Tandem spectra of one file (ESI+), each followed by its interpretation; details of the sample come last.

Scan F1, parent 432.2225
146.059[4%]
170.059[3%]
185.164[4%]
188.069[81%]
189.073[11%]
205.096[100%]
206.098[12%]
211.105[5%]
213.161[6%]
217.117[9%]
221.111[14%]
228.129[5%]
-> Fragment formulas: 228.129 C5H18N5O5+, 217.117 C9H17N2O4+, 205.096 C11H13N2O2+, 188.069 C11H10NO2+. [M+H]+ of C21H29N5O5; a weak lead is CC(C)CC(NC(=O)C(N)CC(N)=O)C(=O)NC(Cc1c[nH]c2ccccc12)C(=O)O or something close to it. Class: Polypeptides. (p = 0.52). Retention 56 s.
Candidates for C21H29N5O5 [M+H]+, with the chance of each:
  CC(C)CC(NC(=O)C(N)CC(N)=O)C(=O)NC(Cc1c[nH]c2ccccc12)C(=O)O (0.22)
  CCC(C)C(NC(=O)C(N)CC(N)=O)C(=O)NC(Cc1c[nH]c2ccccc12)C(=O)O (0.07)
  none of these (0.71)

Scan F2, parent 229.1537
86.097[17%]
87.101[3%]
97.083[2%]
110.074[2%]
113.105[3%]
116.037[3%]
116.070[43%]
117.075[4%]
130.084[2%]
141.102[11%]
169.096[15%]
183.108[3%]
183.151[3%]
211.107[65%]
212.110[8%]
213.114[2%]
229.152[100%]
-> Ion C11H21N2O3+, likely [M+H]+ of C11H20N2O3; structure open. (p = 0.92). Retention 57 s.

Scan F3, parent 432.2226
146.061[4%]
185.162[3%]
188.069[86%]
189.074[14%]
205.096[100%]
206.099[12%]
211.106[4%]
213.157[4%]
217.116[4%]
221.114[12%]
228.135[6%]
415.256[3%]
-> Main product ions: 228.135 C10H18N3O3+, 221.114 C8H17N2O5+, 205.096 C11H13N2O2+, 188.069 C11H10NO2+. [M+H]+ of C21H29N5O5; a weak lead is CC(C)CC(NC(=O)C(N)CC(N)=O)C(=O)NC(Cc1c[nH]c2ccccc12)C(=O)O or something close to it. (p = 0.52). Retention 57 s.
Candidates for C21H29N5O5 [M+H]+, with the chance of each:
  CC(C)CC(NC(=O)C(N)CC(N)=O)C(=O)NC(Cc1c[nH]c2ccccc12)C(=O)O (0.22)
  CCC(C)C(NC(=O)C(N)CC(N)=O)C(=O)NC(Cc1c[nH]c2ccccc12)C(=O)O (0.07)
  none of these (0.71)

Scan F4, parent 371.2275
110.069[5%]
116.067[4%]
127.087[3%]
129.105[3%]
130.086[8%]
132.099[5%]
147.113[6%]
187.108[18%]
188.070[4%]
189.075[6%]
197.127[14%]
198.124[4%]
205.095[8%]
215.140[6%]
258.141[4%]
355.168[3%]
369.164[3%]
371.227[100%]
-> Ion formula probably C17H31N4O5+. This scan alone may not settle the call. (p = 0.77). Retention 57 s.

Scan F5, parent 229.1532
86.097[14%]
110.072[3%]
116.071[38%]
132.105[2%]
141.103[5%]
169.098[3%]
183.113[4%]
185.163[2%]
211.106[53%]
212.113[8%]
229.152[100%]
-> Ion formula probably C11H21N2O3+. Retention 58 s.

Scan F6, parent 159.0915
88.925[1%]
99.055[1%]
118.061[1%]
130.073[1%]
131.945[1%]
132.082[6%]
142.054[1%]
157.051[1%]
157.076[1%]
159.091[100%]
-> Ion formula probably C10H11N2+. Retention 63 s.

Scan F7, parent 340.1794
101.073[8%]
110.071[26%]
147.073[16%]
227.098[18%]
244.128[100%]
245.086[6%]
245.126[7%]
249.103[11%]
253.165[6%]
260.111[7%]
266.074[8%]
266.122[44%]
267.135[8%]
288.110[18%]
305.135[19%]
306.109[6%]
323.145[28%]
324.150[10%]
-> Ion formula probably C18H22N5O2+. This scan alone may not settle the call. Much of the strong signal is not assigned to this ion. Retention 64 s.

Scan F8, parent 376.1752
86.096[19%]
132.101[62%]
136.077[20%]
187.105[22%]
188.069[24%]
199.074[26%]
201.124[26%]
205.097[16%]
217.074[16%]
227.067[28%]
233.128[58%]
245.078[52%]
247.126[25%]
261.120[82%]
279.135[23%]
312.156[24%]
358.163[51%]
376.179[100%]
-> Losses from the precursor: H2O to 358.163. Fragments with one fitting formula: 86.096 C5H12N+. Retention 64 s.

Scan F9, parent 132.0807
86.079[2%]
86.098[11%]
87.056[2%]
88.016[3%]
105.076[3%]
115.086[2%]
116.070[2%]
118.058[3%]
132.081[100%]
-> Ion formula probably C9H10N+. This scan alone may not settle the call. Retention 64 s.

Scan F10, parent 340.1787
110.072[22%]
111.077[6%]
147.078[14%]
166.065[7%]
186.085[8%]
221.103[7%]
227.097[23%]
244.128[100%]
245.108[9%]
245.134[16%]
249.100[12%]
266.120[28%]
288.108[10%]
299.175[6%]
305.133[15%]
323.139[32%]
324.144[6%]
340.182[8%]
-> Ion formula probably C18H22N5O2+. This scan alone may not settle the call. Much of the strong signal is not assigned to this ion. Retention 65 s.

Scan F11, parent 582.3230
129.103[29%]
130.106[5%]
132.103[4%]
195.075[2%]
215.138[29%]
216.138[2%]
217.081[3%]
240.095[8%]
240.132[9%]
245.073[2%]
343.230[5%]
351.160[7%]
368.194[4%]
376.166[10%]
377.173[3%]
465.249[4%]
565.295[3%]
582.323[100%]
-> Ion C26H44N7O8+, likely [M+H]+ of C26H43N7O8; structure open. (p = 0.83). Retention 65 s.
Candidates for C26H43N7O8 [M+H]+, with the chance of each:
  CC(C)C(NC(=O)C1CCCN1C(=O)C(CCCCN)NC(=O)C(CCC(N)=O)NC(=O)C1CCC(=O)N1)C(=O)O (in silico) (0.15)
  none of these (0.85)

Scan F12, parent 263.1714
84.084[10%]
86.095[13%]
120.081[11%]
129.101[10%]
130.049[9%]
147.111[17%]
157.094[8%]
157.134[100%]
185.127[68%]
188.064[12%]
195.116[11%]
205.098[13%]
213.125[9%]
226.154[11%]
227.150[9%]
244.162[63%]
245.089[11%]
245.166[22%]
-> Fragments with one fitting formula: 147.111 C6H15N2O2+, 86.095 C5H12N+. Retention 65 s.

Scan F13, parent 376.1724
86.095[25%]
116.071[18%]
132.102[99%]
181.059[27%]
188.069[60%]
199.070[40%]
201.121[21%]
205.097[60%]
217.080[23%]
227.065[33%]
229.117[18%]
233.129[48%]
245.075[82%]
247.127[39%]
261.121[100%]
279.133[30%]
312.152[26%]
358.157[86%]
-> Fragments with one fitting formula: 116.071 C5H10NO2+, 86.095 C5H12N+. Retention 68 s.

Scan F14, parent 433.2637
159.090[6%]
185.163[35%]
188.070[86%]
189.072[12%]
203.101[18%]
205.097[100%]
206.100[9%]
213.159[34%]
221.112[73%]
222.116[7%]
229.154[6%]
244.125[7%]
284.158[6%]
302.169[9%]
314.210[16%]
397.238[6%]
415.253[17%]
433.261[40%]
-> Ion C19H37N4O7+, likely [M+H]+ of C19H36N4O7; structure open. (p = 0.73). Retention 69 s.
Candidates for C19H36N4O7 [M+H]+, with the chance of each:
  CCC(C)C(N)C(=O)NC(C(=O)NC(C(=O)NC(C(=O)O)C(C)O)C(C)O)C(C)C (in silico) (0.06)
  CC(C)CC(N)C(=O)NC(C(=O)NC(C(=O)NC(C(=O)O)C(C)O)C(C)O)C(C)C (in silico) (0.06)
  none of these (0.88)

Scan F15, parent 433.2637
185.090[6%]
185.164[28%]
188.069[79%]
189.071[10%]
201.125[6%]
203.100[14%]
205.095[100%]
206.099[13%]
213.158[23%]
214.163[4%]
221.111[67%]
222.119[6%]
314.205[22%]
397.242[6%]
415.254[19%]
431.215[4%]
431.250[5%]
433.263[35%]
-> Main product ions: 221.111 C8H17N2O5+, 213.158 C11H21N2O2+, 185.164 C10H21N2O+. Ion C19H37N4O7+, likely [M+H]+ of C19H36N4O7; structure open. (p = 0.73). Retention 71 s.
Candidates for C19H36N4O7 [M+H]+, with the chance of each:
  CCC(C)C(N)C(=O)NC(C(=O)NC(C(=O)NC(C(=O)O)C(C)O)C(C)O)C(C)C (in silico) (0.06)
  CC(C)CC(N)C(=O)NC(C(=O)NC(C(=O)NC(C(=O)O)C(C)O)C(C)O)C(C)C (in silico) (0.06)
  none of these (0.88)

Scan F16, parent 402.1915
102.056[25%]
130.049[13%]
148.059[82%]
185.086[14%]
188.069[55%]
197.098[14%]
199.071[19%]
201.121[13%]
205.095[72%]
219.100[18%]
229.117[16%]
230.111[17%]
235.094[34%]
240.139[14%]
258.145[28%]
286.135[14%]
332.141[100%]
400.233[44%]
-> Losses from the precursor: C6H10O5 to 240.139. Fragments with one fitting formula: 102.056 C4H8NO2+. Retention 71 s.

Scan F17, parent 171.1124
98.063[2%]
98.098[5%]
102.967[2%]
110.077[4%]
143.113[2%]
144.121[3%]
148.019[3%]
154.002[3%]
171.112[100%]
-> The ion is C8H15N2O2+. This scan alone may not settle the call. Retention 71 s.

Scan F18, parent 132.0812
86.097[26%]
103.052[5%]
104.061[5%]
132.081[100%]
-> The ion is C9H10N+. This scan alone may not settle the call. Retention 71 s.

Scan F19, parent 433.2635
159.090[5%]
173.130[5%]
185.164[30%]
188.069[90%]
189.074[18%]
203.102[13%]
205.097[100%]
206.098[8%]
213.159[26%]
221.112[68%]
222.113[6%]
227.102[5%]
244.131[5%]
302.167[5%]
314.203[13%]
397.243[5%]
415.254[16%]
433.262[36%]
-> Assigned ions: 221.112 C8H17N2O5+, 205.097 C11H13N2O2+, 188.069 C11H10NO2+. Ion C19H37N4O7+, likely [M+H]+ of C19H36N4O7; structure open. (p = 0.72). Retention 72 s.
Candidates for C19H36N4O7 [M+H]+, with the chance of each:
  CCC(C)C(N)C(=O)NC(C(=O)NC(C(=O)NC(C(=O)O)C(C)O)C(C)O)C(C)C (in silico) (0.06)
  CC(C)CC(N)C(=O)NC(C(=O)NC(C(=O)NC(C(=O)O)C(C)O)C(C)O)C(C)C (in silico) (0.06)
  none of these (0.88)

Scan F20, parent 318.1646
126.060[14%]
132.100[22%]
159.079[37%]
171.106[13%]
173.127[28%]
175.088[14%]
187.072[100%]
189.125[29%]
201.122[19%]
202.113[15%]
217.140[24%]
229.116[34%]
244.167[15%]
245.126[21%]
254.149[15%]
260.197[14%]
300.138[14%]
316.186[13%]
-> Ion formula probably C13H24N3O6+. This scan alone may not settle the call. (p = 0.72). Retention 72 s.
Candidates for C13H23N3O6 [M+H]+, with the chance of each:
  Glu-Gly-Ile, CCC(C)C(NC(=O)CNC(=O)C(N)CCC(=O)O)C(=O)O (0.11)
  Glu-Gly-Leu, CC(C)CC(NC(=O)CNC(=O)C(N)CCC(=O)O)C(=O)O (0.03)
  none of these (0.86)

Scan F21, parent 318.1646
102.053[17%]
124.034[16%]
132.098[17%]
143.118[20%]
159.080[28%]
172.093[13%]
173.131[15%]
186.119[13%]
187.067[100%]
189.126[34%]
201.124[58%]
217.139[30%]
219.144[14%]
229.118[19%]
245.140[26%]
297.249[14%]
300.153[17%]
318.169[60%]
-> Ion formula probably C13H24N3O6+. This scan alone may not settle the call. (p = 0.77). Retention 74 s.
Candidates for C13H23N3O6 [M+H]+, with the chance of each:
  Glu-Gly-Ile, CCC(C)C(NC(=O)CNC(=O)C(N)CCC(=O)O)C(=O)O (0.12)
  Glu-Gly-Leu, CC(C)CC(NC(=O)CNC(=O)C(N)CCC(=O)O)C(=O)O (0.04)
  none of these (0.84)

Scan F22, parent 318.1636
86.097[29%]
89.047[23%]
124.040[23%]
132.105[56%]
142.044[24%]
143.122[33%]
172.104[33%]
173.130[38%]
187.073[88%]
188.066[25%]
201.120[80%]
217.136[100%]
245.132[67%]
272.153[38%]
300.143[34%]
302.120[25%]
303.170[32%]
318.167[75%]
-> Ion formula probably C13H24N3O6+. This scan alone may not settle the call. Retention 75 s.

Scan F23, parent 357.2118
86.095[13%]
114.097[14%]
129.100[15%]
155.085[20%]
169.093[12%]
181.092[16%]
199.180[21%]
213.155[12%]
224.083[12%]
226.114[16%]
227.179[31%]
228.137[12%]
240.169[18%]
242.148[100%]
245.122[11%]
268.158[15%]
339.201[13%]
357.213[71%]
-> Losses from the precursor: H2O to 339.201. Fragments with one fitting formula: 86.095 C5H12N+. Retention 76 s.

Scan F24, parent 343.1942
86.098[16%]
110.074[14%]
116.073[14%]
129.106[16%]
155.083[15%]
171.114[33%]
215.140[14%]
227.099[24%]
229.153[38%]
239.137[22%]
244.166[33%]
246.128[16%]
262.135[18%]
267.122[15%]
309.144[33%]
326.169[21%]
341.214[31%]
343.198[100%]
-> Ion formula probably C15H27N4O5+. This scan alone may not settle the call. (p = 0.57). Retention 77 s.

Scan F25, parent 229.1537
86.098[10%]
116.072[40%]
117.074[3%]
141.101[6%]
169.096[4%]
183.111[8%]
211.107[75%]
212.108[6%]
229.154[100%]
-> Ion C11H21N2O3+, likely [M+H]+ of C11H20N2O3; structure open. Retention 77 s.

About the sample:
Organism listed for the study: Staphylococcus
MS platform: maXis
This injection: setting: healthy human skin isolate; extract: methanol; medium: Tryptic Soy Broth; material: bacterial culture supernatant extract
Title: Staphylococcus healthy skin isolates
Repository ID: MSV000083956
